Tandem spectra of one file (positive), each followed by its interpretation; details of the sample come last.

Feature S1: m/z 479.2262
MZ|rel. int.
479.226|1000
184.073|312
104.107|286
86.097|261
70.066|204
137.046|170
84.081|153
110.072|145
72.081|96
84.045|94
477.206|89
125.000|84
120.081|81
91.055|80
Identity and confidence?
Low-mass fragments fit 120.081 C8H10N+, 110.072 C5H8N3+, 104.107 C5H14NO+, 91.055 C7H7+, 86.097 C5H12N+, 84.081 C5H10N+, 84.045 C4H6NO+, 72.081 C4H10N+, 70.066 C4H8N+. RT 2.3 min.

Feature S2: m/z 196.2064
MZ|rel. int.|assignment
196.206|1000|C13H26N+ (precursor)
114.128|293|C7H16N+ (C6H10 lost)
83.086|189|C6H11+
55.055|111|C4H7+
91.055|64|
139.063|24|
165.088|20|
69.070|19|C5H9+
79.055|18|C6H7+
67.055|18|C5H7+
115.131|17|
81.034|16|
81.070|16|C6H9+
109.065|13|
Best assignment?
Ion C13H26N+, likely [M+H]+ of C13H25N; structure open. RT 2.3 min.
Structure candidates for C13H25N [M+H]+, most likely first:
N,N-Dicyclohexylmethylamine, CN(C1CCCCC1)C1CCCCC1 (0.14)
none of these (0.86)

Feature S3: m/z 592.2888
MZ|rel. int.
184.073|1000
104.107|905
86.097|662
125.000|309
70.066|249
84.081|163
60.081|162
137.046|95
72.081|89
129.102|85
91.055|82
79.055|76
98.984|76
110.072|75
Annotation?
Low-mass fragments fit 110.072 C5H8N3+, 104.107 C5H14NO+, 91.055 C7H7+, 86.097 C5H12N+, 84.081 C5H10N+, 79.055 C6H7+, 72.081 C4H10N+, 70.066 C4H8N+, 60.081 C3H10N+. RT 2.3 min.

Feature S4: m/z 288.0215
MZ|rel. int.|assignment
156.011|1000|C6H6NO2S+
108.045|712|C6H6NO+
92.050|458|C6H6N+
158.007|167|
157.015|159|
68.050|107|C4H6N+
109.048|106|
65.039|98|C5H5+
132.014|64|
93.053|63|
153.041|63|
110.060|55|C6H8NO+
286.023|47|
69.071|45|C5H9+
Best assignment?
Ion C10H11ClN3O3S+, likely [M+H]+ of C10H10ClN3O3S; structure open. A better scan would help confirm this. RT 2.3 min.
Structure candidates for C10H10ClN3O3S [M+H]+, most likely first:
Cc1onc(NS(=O)(=O)c2ccc(N)cc2)c1Cl (0.47)
none of these (0.53)

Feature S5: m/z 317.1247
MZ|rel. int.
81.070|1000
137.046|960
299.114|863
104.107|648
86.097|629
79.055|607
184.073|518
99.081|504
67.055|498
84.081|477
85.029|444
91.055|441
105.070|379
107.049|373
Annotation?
Ranked ion formulas (unconfirmed): C15H17N4O4+ 0.74. Top candidate: [M+H]+ of C15H16N4O4. Assuming C15H17N4O4+: peaks explained: 299.114 C15H15N4O3+, 137.046 C5H5N4O+, 107.049 C7H7O+, 105.070 C8H9+, 99.081 C6H11O+, 91.055 C7H7+, 86.097 C5H12N+, 85.029 C4H5O2+, 84.081 C5H10N+, 81.070 C6H9+, 79.055 C6H7+, 67.055 C5H7+. RT 2.3 min.

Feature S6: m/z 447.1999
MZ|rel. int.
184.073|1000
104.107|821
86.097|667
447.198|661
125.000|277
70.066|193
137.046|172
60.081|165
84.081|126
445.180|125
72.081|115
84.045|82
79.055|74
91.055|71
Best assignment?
Low-mass fragments fit 104.107 C5H14NO+, 91.055 C7H7+, 86.097 C5H12N+, 84.081 C5H10N+, 84.045 C4H6NO+, 79.055 C6H7+, 72.081 C4H10N+, 70.066 C4H8N+, 60.081 C3H10N+. RT 2.3 min.

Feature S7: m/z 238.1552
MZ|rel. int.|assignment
238.155|1000|C12H20N3O2+ (precursor)
136.087|395|C7H10N3+
192.150|377|C11H18N3+ (CH2O2 lost)
182.092|227|C8H12N3O2+ (C4H8 lost)
122.084|112|C7H10N2+•
81.070|69|C6H9+
150.102|69|C8H12N3+ (C4H8O2 lost)
91.055|65|C7H7+
207.149|63|
129.055|63|
79.055|62|C6H7+
105.070|59|C8H9+
124.087|59|C6H10N3+
180.065|55|
Best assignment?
Ion formula probably C12H20N3O2+. This spectrum alone may not be enough to confirm it. RT 2.3 min.

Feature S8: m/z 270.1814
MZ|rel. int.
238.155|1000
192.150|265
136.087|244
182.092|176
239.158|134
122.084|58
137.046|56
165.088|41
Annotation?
Low-mass fragments fit 136.087 C7H10N3+. Ranked ion formulas (unconfirmed): C13H24N3O3+ 0.12. RT 2.3 min.

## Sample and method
Source: Mus musculus
Mass spectrometer: Q Exactive
Latitude and longitude as deposited: 35.19 N, 97.44 W
Material: heart slices
Method: C8 column, positive mode, Q Exactive
Extract: methanol-water (1:1)
Data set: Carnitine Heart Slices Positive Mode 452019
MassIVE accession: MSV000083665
